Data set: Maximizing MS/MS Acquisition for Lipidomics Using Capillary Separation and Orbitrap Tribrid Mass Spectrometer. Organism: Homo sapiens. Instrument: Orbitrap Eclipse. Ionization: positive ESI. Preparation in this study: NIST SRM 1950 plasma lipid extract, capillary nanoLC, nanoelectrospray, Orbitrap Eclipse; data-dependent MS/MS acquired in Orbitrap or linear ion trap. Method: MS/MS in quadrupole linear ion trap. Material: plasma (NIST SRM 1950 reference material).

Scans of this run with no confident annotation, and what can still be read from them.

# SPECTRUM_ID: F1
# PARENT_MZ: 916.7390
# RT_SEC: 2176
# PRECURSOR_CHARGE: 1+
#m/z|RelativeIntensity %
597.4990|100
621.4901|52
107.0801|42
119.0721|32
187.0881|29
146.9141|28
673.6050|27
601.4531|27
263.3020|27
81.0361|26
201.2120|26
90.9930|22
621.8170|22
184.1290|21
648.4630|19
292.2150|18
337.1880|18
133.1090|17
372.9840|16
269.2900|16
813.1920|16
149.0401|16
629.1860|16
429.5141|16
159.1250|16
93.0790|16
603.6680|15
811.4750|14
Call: Best ion formula, uncertain: C59H98NO6+. Some main peaks are unassigned, so the spectrum may be mixed.

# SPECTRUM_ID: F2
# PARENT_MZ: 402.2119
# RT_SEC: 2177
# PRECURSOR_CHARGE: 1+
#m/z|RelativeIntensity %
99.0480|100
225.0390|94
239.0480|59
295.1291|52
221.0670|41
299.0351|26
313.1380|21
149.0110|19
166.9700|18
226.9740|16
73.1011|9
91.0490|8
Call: Likely siloxane background ion. This scan alone may not settle the call.

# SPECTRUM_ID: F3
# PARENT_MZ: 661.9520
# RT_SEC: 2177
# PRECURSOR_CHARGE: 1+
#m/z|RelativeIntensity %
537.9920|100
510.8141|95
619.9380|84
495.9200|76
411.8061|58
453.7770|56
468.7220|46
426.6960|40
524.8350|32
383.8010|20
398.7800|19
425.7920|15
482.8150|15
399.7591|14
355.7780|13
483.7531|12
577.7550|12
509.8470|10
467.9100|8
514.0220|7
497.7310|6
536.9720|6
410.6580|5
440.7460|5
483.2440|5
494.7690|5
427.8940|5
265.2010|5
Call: Likely inorganic or metal-containing ion.

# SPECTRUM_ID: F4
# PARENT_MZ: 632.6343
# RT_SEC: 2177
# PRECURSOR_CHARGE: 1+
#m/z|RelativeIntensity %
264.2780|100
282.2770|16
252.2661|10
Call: Best ion formula, uncertain: C42H82NO2+. This ion alone may not settle the call. Some main peaks are unassigned, so the spectrum may be mixed.

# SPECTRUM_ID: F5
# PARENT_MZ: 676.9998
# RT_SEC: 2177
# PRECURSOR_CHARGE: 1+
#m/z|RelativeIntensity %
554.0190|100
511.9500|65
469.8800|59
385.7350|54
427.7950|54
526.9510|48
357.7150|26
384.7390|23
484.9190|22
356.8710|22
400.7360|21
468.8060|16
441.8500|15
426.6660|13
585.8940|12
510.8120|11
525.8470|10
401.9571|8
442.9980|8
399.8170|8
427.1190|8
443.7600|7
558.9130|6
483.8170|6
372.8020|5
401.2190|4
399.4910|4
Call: Likely inorganic or metal-containing ion.

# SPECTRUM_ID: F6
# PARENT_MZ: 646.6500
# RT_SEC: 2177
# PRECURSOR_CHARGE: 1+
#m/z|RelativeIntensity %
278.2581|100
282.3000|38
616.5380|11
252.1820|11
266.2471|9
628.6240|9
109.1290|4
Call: Best ion formula, uncertain: C43H84NO2+. This scan alone may not settle the call.

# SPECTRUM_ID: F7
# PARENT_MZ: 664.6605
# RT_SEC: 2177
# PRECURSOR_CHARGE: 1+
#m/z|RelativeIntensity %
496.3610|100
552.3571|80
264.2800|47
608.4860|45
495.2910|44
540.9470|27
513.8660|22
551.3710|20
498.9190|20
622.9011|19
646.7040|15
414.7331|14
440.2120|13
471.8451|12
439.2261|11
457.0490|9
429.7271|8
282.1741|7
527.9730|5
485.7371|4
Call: Best ion formula, uncertain: C43H86NO3+. This scan alone may not settle the call. Some main peaks are unassigned, so the spectrum may be mixed.

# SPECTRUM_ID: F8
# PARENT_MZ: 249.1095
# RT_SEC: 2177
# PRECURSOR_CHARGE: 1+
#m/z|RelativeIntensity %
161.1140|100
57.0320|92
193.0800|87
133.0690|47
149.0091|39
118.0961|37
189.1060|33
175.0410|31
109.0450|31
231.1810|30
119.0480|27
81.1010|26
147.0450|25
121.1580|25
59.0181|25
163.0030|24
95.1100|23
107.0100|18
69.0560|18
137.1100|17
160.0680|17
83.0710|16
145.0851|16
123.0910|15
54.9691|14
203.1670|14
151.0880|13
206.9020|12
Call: Best ion formula, uncertain: C12H18NaO4+. This ion alone may not settle the call. Some main peaks are unassigned, so the spectrum may be mixed.

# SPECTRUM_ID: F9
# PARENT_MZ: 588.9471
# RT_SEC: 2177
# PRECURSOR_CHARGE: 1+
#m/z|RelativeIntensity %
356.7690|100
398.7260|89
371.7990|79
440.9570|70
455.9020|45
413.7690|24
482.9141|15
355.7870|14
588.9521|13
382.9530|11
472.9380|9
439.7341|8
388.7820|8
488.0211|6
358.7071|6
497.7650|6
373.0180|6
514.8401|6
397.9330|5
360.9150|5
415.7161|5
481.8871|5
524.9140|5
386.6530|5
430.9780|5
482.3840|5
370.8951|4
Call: Likely inorganic or metal-containing ion.

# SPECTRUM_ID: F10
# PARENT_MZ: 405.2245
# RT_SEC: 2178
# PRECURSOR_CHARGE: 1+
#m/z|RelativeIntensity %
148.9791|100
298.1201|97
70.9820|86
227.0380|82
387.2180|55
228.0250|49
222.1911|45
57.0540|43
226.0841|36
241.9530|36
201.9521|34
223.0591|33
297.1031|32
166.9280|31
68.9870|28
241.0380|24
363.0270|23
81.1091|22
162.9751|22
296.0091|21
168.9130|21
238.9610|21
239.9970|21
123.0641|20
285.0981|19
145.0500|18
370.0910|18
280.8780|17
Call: Best ion formula, uncertain: C21H34NaO6+. This ion alone may not settle the call.

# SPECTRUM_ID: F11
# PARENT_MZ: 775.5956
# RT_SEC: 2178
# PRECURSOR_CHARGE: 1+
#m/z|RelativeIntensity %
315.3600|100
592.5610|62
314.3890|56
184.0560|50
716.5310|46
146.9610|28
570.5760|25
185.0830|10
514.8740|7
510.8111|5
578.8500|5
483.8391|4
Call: Best ion formula, uncertain: C42H84N2O8P+.

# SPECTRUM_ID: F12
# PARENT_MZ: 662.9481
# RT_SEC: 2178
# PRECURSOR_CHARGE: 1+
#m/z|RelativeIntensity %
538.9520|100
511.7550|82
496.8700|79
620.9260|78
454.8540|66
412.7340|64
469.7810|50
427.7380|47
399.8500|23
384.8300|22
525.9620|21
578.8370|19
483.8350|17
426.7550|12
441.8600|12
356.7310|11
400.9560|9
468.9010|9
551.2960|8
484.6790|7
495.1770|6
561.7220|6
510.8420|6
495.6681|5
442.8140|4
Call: Likely inorganic or metal-containing ion.

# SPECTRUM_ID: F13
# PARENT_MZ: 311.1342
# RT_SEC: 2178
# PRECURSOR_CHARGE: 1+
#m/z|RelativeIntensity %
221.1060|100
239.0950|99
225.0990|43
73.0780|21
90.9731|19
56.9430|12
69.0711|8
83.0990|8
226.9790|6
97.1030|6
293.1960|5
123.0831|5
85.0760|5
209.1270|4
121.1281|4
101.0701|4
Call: Likely siloxane background ion. This scan alone may not settle the call.

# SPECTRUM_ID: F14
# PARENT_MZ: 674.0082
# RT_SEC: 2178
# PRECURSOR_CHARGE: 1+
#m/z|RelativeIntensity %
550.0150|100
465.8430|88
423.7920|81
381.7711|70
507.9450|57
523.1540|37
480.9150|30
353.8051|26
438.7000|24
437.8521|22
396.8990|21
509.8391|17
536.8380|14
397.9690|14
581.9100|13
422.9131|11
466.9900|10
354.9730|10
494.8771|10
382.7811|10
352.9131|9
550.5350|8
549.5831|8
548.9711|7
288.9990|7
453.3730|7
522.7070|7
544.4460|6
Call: Likely inorganic or metal-containing ion.

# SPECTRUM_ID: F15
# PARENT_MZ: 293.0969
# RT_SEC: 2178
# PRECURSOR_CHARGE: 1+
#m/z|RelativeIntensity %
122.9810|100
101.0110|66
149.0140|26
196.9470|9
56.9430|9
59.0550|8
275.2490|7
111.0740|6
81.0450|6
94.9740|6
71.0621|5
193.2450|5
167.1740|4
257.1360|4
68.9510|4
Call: Composition C19H14FO2+; not identified further. This scan alone may not settle the call. Some main peaks are unassigned, so the spectrum may be mixed.

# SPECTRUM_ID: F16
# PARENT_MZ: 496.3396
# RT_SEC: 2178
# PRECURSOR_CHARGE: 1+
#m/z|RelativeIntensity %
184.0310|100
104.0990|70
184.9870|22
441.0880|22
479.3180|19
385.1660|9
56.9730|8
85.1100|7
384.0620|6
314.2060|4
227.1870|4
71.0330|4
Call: Best ion formula, uncertain: C24H51NO7P+. This scan alone may not settle the call.

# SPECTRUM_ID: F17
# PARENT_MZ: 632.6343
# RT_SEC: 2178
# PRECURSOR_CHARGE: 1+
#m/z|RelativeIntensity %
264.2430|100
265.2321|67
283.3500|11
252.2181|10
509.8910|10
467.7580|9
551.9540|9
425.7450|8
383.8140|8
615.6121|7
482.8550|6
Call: Best ion formula, uncertain: C42H82NO2+.

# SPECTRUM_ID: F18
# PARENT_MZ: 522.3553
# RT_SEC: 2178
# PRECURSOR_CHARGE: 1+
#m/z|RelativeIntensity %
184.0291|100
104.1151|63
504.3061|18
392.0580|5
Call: Composition C26H53NO7P+; not identified further. This scan alone may not settle the call.

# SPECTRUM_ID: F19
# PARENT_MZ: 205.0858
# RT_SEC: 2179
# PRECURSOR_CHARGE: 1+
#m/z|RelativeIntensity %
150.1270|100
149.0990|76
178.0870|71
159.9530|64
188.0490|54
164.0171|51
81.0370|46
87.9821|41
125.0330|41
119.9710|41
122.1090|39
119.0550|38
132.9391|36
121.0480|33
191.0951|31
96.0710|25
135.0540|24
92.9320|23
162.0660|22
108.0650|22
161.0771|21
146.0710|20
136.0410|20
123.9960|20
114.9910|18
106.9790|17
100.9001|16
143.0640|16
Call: No confident formula. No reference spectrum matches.
